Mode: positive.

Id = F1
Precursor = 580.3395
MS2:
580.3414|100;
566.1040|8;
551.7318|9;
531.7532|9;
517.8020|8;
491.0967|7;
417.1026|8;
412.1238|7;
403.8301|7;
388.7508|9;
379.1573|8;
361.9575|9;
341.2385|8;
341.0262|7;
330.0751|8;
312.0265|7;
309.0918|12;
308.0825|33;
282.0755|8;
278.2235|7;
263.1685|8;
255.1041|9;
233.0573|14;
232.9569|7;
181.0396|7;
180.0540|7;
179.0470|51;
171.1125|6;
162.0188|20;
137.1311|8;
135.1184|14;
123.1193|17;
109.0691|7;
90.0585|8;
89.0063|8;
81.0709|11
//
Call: Tentative composition C30H50N3O6S+. A better scan would help confirm this. Estimated probability 0.72. tR 7.4 min.
Possible structures for C30H49N3O6S [M+H]+ (probability): CC(C)=CCCC(C)=CCCC(C)=CCCC(C)=CCNC(CCC(=O)NC(CS)C(=O)NCC(=O)O)C(=O)O 0.24; CC(C)=CCCC(C)=CCCC(C)=CCCC(C)=CCSCC(NC(=O)CCC(N)C(=O)O)C(=O)NCC(=O)O 0.19; other 0.57
Peak formulas, by exact mass: 81.0709: C6H9+; 89.0063: C3H5OS+; 135.1184: C10H15+; 137.1311: C10H17+; 171.1125: C8H15N2O2+; 180.0540: C11H6N3+; 263.1685: C13H27O3S+; 330.0751: C12H16N3O6S+; 379.1573: C20H27O5S+; 580.3414: C30H50N3O6S+ precursor

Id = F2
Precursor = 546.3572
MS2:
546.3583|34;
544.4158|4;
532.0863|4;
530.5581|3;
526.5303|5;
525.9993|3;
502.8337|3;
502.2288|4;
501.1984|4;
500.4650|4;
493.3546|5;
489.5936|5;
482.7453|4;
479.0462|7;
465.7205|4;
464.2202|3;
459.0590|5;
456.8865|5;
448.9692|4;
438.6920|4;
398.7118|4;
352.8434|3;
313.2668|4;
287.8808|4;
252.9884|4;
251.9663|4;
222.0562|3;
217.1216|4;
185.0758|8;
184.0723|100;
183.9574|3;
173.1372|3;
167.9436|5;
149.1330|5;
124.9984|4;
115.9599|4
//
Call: Ion C28H53NO7P+, likely [M+H]+ of C28H52NO7P; structure open. Class: Glycerophospholipids. Estimated probability 0.77. tR 7.5 min.
Peak formulas, by exact mass: 124.9984: C2H6O4P+; 149.1330: C11H17+; 184.0723: C5H15NO4P+; 546.3583: C28H53NO7P+ precursor

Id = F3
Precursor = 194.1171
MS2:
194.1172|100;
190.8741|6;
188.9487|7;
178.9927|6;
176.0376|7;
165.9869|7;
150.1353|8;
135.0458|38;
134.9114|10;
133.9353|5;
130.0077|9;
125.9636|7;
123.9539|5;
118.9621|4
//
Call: The ion is C11H16NO2+. A better scan would help confirm this. tR 7.5 min.

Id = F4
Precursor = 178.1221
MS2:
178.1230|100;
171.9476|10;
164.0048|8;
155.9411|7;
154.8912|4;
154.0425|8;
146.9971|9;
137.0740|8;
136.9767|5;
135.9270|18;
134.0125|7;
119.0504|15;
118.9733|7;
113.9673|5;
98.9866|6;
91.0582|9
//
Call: Tentative composition C11H16NO+. A better scan would help confirm this. tR 7.5 min.

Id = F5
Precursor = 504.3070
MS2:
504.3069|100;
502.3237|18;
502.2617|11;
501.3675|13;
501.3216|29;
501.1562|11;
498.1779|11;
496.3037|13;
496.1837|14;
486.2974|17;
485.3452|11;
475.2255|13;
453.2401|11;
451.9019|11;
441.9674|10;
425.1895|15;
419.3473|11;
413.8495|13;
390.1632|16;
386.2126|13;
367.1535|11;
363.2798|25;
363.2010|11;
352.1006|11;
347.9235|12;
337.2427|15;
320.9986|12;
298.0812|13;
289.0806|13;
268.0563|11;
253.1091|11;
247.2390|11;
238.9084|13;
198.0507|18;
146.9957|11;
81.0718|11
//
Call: The ion is C25H47NO7P+. A better scan would help confirm this. Some main peaks are unassigned, so the spectrum may be mixed. tR 7.6 min.

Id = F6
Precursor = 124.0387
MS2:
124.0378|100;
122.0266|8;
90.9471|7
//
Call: Tentative composition C6H6NO2+. A better scan would help confirm this. tR 7.7 min.

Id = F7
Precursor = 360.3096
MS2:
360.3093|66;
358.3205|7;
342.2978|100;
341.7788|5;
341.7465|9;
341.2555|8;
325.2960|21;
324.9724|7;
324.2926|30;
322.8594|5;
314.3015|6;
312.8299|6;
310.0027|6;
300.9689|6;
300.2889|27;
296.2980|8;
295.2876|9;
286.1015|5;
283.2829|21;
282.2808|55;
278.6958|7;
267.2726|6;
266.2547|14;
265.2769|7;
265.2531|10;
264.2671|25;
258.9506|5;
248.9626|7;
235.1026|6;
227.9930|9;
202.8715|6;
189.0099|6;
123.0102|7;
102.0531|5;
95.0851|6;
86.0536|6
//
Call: A weak lead: Cer 20:0;O3, C20H41NO4, [M+H]+. Estimated probability 0.60. tR 7.7 min.
Peak formulas, by exact mass: 95.0851: C7H11+; 264.2671: C18H34N+ (C2H8O4 lost); 265.2531: C18H33O+ (C2H9NO3 lost); 282.2808: C18H36NO+ (C2H6O3 lost); 300.2889: C18H38NO2+ (C2H4O2 lost); 324.2926: C20H38NO2+ (2 H2O lost); 342.2978: C20H40NO3+ (H2O lost); 360.3093: C20H42NO4+ precursor

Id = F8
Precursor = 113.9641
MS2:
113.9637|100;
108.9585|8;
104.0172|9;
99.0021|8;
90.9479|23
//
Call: Reads as iron adduct ion (FeC2H4NO+). A better scan would help confirm this. Estimated probability 0.95. tR 7.8 min.

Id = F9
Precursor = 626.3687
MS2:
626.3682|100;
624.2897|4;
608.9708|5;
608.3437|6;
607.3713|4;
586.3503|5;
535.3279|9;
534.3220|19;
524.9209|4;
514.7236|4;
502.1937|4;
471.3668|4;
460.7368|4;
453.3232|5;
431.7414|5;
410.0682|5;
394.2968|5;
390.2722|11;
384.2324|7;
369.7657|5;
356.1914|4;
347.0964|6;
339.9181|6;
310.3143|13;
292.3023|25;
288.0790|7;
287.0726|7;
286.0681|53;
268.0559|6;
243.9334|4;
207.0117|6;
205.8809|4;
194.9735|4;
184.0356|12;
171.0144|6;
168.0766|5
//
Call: Ranked ion formulas (unconfirmed): C36H52NO8+ (79% of fragment height). tR 7.8 min.

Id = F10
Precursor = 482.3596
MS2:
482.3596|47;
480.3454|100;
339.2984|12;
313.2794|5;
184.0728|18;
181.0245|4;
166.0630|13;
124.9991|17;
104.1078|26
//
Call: The ion is C24H53NO6P+. tR 7.8 min.

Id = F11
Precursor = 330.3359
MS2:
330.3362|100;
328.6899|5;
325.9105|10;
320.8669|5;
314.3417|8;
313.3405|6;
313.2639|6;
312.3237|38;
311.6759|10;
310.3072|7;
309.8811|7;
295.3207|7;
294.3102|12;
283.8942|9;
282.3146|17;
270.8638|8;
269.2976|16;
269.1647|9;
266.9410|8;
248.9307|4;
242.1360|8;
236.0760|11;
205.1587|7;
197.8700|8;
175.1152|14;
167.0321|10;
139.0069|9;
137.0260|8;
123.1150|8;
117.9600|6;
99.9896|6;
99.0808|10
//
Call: Tentative composition C20H44NO2+. tR 8.0 min.

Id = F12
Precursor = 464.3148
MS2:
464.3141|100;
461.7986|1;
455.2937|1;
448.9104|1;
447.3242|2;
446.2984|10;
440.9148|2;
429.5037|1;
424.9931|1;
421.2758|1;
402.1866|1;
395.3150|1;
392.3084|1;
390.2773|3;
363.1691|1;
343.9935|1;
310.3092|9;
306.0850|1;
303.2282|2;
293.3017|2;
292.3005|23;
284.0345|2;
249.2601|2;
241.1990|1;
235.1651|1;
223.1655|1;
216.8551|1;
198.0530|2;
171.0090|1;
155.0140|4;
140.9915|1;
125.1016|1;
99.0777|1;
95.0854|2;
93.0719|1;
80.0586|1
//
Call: A weak lead: LPE O-18:2, C23H46NO6P, [M+H]+. Estimated probability 0.58. tR 8.0 min.
Peak formulas, by exact mass: 95.0854: C7H11+; 249.2601: C18H33+; 292.3005: C20H38N+; 310.3092: C20H40NO+; 390.2773: C20H41NO4P+ (C3H6O2 lost); 421.2758: C21H42O6P+ (C2H5N lost); 446.2984: C23H45NO5P+ (H2O lost); 464.3141: C23H47NO6P+ precursor

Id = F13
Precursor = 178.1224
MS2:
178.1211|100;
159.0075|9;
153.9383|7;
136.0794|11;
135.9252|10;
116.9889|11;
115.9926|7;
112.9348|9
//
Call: Tentative composition C11H16NO+. A better scan would help confirm this. tR 8.1 min.

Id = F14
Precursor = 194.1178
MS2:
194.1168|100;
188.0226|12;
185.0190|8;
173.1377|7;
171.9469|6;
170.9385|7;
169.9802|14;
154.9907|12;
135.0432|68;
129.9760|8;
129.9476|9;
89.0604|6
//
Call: Tentative composition C11H16NO2+. tR 8.1 min.

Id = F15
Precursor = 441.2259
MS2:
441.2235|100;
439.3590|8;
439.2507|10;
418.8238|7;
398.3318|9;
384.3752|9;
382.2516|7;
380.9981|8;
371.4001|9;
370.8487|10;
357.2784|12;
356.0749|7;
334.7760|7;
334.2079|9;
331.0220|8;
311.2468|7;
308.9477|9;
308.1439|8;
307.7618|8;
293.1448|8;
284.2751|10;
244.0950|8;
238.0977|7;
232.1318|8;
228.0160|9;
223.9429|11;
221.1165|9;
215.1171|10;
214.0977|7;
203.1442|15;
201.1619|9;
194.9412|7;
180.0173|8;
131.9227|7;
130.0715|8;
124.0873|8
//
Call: Tentative composition C24H34NaO6+. A better scan would help confirm this. tR 8.1 min.

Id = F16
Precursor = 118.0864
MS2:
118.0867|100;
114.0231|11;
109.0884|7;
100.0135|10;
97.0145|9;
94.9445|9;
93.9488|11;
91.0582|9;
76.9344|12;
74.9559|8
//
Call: Tentative composition C5H12NO2+. tR 8.2 min.

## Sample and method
Sample origin: Mus musculus
MS platform: maXis
Preparation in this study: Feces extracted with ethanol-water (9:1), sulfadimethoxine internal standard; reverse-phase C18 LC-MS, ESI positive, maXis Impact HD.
Sample metadata: health: NASH, obesity, HCC; genotype: wild type; antibiotics: none; time: 11 months; strain: C57Bl/6; extract: ethanol-water (9:1); material: feces; treatment: high-fat diet; method: reverse phase C18, ESI positive, maXis Impact HD
Title: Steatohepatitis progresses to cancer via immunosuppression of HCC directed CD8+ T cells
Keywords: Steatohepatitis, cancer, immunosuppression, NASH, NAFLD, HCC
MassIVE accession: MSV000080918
